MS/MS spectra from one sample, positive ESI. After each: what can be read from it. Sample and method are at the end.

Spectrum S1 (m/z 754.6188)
MAJOR, >30%: 736.610 [C44H82NO7+ (H2O lost)] 574.557 [C38H72NO2+] 754.618 [C44H84NO8+ precursor]
MODERATE, 5-30%: 262.253 [C18H32N+] 556.546 [C38H70NO+] 592.567 [C38H74NO3+]
MINOR, <5%: 280.264 558.560 250.253 544.545
Best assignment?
Tentatively the lipid HexCer 38:2;O2 (C44H83NO8, [M+H]+). Eluted at 414 s.

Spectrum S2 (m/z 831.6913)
MAJOR, >30%: 831.690 [C47H96N2O7P+ precursor]
MODERATE, 5-30%: 603.534 744.554 184.073 [C5H15NO4P+] 646.583
MINOR, <5%: 467.362 [C23H52N2O5P+] 796.671 813.679 [C47H94N2O6P+ (H2O lost)] 748.571 669.674 651.667 810.617 604.545 814.707 634.631 669.639 651.623 648.551 633.622 810.586 786.597 645.551 645.600 467.387 651.652 773.614 634.569
Which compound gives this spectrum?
Tentative composition C47H96N2O7P+. Eluted at 415 s.

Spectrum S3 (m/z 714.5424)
MAJOR, >30%: 714.545 [C40H77NO7P+ precursor] 339.290 [C21H39O3+] 376.262
MODERATE, 5-30%: 573.525 [C38H69O3+] 325.274 [C20H37O3+] 390.278
MINOR, <5%: 462.299 [C23H45NO6P+] 696.531 [C40H75NO6P+ (H2O lost)] 448.281 278.285 291.268
Best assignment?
Tentative composition C40H77NO7P+. Eluted at 417 s.

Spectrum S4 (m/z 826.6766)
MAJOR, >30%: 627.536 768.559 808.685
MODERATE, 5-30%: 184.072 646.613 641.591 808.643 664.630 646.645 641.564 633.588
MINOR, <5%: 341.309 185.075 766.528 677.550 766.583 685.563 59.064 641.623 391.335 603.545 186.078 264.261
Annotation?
Tentative composition C48H92NO9+. This scan alone may not settle the call. Eluted at 418 s.

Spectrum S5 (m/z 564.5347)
MAJOR, >30%: 546.523 [C36H68NO2+ (H2O lost)] 262.252 [C18H32N+]
MODERATE, 5-30%: 564.536 [C36H70NO3+ precursor] 528.512 [C36H66NO+ (2 H2O lost)] 280.262 [C18H34NO+] 250.252 [C17H32N+]
MINOR, <5%: 516.509 264.269
What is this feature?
Tentatively the lipid Cer 36:2;O2 (C36H69NO3, [M+H]+). Eluted at 418 s.

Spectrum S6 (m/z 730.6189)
MAJOR, >30%: 568.567 [C36H74NO3+] 550.556 [C36H72NO2+] 730.620 [C42H84NO8+ precursor]
MODERATE, 5-30%: 284.295 [C18H38NO+]
MINOR, <5%: 532.547 302.305 266.285 712.607
Best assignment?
Likely the lipid HexCer 36:0;O2 (C42H83NO8, [M+H]+). Eluted at 419 s.

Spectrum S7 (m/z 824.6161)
MAJOR, >30%: 824.612 [C47H87NO8P+ precursor]
MODERATE, 5-30%: 806.656 184.072 [C5H15NO4P+]
MINOR, <5%: 644.613 806.710 262.048 807.666 644.657 789.649 614.568 264.268 [C18H34N+] 742.564 626.575 764.508 681.573 683.601 [C45H79O4+] 626.628 642.562 821.966 822.043 781.510 389.315 [C22H46O3P+]
Annotation?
Tentative composition C47H87NO8P+. This scan alone may not settle the call. Eluted at 422 s.

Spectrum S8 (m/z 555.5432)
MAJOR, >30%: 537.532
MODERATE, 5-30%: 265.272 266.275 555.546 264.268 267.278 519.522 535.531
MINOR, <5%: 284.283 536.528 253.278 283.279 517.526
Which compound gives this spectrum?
Precursor loses H2O to 537.532. Candidate ion formulas, none certain: C34H71N2O3+, score 0.80. If right, neutral C34H70N2O3, [M+H]+. Assuming C34H71N2O3+: fragments: 537.532 C34H69N2O2+, 519.522 C34H67N2O+, 264.268 C18H34N+. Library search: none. Eluted at 429 s.

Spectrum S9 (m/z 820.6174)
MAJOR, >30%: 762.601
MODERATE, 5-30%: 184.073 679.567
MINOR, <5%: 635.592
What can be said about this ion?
Tentative composition C48H87NO7P+. This scan alone may not settle the call. Much of the strong signal is not assigned to this ion. Eluted at 430 s.

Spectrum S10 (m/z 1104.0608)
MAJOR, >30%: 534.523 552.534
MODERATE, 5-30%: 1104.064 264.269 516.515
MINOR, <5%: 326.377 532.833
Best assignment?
Tentative composition C70H139N2O6+. Much of the strong signal is not assigned to this ion. Eluted at 430 s.

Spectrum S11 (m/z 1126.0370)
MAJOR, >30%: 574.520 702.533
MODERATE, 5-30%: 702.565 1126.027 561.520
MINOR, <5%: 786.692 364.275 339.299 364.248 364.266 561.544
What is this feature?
Tentative composition C70H138N2NaO6+. This ion alone may not settle the call. Much of the strong signal is not assigned to this ion. Eluted at 431 s.

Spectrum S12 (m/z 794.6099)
MAJOR, >30%: 653.550
MODERATE, 5-30%: 264.268 [C18H34N+] 776.639 614.608 [C38H80NO4+]
MINOR, <5%: 184.073 632.634
What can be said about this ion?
Likely formula C46H84NO7P ([M+H]+, ion C46H85NO7P+). This scan alone may not settle the call. Eluted at 433 s.

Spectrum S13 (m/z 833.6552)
MAJOR, >30%: 833.648 [C47H91N2NaO6P+ precursor]
MODERATE, 5-30%: 648.596 774.575 [C44H82NNaO6P+ (C3H9N lost)] 650.586 605.545
MINOR, <5%: 647.602 746.574 184.072 775.606 606.546 746.540 789.618
Identity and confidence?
Likely formula C47H91N2O6P ([M+Na]+, ion C47H91N2NaO6P+). Eluted at 441 s.

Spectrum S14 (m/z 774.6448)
MAJOR, >30%: 612.592 [C38H78NO4+] 594.581 [C38H76NO3+] 774.643 [C44H88NO9+ precursor]
MODERATE, 5-30%: 184.073 576.571 [C38H74NO2+]
MINOR, <5%: 284.296 [C18H38NO+] 328.321 756.627 266.285
Identity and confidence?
Likely the lipid HexCer 38:0;O3 (C44H87NO9, [M+H]+). Eluted at 442 s.

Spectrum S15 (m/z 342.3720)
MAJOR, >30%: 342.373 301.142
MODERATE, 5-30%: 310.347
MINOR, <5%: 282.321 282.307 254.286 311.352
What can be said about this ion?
Tentative composition C22H48NO+. Eluted at 449 s.

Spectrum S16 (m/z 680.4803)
MAJOR, >30%: 663.452 [C42H64O4P+ (NH3 lost)] 607.389 [C38H56O4P+ (C4H11N lost)]
MODERATE, 5-30%: 551.327 [C34H48O4P+] 665.527 495.265 [C30H40O4P+] 439.203 [C26H32O4P+] 665.747 680.478 [C42H67NO4P+ precursor] 665.144 664.939 664.532
MINOR, <5%: 383.141 [C22H24O4P+] 665.340 661.337 327.078
What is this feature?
[M+NH4]+ of C42H63O4P; best candidate, uncertain: Tris(2,4-di-tert-butylphenyl)phosphate, CC(C)(C)c1ccc(OP(=O)(Oc2ccc(C(C)(C)C)cc2C(C)(C)C)Oc2ccc(C(C)(C)C)cc2C(C)(C)C)c(C(C)(C)C)c1. Eluted at 453 s.
Ranked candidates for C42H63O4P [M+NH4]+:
- Tris(2,4-di-tert-butylphenyl)phosphate, CC(C)(C)c1ccc(OP(=O)(Oc2ccc(C(C)(C)C)cc2C(C)(C)C)Oc2ccc(C(C)(C)C)cc2C(C)(C)C)c(C(C)(C)C)c1 (0.59)
- tris(3,5-ditert-butylphenyl) phosphate, CC(C)(C)c1cc(OP(=O)(Oc2cc(C(C)(C)C)cc(C(C)(C)C)c2)Oc2cc(C(C)(C)C)cc(C(C)(C)C)c2)cc(C(C)(C)C)c1 (0.04)
- not listed (0.37)

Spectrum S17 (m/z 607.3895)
MAJOR, >30%: 607.390 [C38H56O4P+ precursor] 495.266 [C30H40O4P+] 551.327 [C34H48O4P+ (C4H8 lost)]
MODERATE, 5-30%: 439.204 [C26H32O4P+] 383.141 [C22H24O4P+] 327.078
Identity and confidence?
Likely formula C38H55O4P ([M+H]+, ion C38H56O4P+). Eluted at 454 s.
Ranked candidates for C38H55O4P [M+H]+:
- CC(C)(C)c1ccc(OP(=O)(Oc2ccc(C(C)(C)C)cc2C(C)(C)C)Oc2ccc(C(C)(C)C)cc2C(C)(C)C)cc1 (in silico) (0.16)
- (2-tert-butylphenyl) bis(2,4-ditert-butylphenyl) phosphate, CC(C)(C)c1ccc(OP(=O)(Oc2ccccc2C(C)(C)C)Oc2ccc(C(C)(C)C)cc2C(C)(C)C)c(C(C)(C)C)c1 (0.04)
- not listed (0.80)

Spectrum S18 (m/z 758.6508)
MAJOR, >30%: 596.599 [C38H78NO3+] 578.587 [C38H76NO2+] 758.650 [C44H88NO8+ precursor]
MODERATE, 5-30%: 284.294 [C18H38NO+]
MINOR, <5%: 740.634 560.574 312.326 184.074 302.308
What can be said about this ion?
Likely the lipid HexCer 38:0;O2 (C44H87NO8, [M+H]+). Eluted at 455 s.

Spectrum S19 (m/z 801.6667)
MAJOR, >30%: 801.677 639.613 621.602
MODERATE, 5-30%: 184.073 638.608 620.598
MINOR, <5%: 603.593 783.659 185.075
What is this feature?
Precursor loses C6H10O5 to 639.613, C6H12O6 to 621.602. No confident formula. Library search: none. Eluted at 455 s.

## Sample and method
Source: Mus musculus
Study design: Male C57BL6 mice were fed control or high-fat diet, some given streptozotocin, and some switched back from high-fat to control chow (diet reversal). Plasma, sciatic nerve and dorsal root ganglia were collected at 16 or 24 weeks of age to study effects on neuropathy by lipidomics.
Material: dorsal root ganglia
Treatment: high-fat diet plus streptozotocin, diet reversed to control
Strain: C57BL/6
Time: 24 weeks of age
Data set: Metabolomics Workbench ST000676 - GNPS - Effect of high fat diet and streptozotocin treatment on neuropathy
Tags: Metabolomics Workbench, ST000676, MS analysis
Accession: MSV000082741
